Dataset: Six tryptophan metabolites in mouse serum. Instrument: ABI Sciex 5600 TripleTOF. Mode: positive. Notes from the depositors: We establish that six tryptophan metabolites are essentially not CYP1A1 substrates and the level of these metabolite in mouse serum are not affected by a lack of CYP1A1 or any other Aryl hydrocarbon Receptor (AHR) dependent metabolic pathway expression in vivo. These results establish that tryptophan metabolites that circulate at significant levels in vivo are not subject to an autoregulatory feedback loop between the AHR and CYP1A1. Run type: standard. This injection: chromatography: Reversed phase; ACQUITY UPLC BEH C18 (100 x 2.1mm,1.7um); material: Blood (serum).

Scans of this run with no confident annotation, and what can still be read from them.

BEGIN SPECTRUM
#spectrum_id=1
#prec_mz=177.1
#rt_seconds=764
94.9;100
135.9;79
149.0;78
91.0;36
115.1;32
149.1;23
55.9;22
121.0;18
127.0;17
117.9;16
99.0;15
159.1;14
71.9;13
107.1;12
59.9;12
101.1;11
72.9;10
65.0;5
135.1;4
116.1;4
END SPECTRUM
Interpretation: Likely inorganic or metal-containing ion. A better scan would help confirm this.

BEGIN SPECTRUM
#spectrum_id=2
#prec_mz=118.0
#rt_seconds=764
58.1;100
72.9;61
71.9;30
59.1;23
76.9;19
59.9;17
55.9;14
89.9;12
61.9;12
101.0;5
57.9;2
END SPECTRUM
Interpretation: Likely inorganic or metal-containing ion. A better scan would help confirm this.

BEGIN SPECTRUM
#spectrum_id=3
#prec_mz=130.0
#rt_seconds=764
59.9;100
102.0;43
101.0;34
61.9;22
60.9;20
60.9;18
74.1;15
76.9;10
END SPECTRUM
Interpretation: Likely inorganic or metal-containing ion. A better scan would help confirm this.
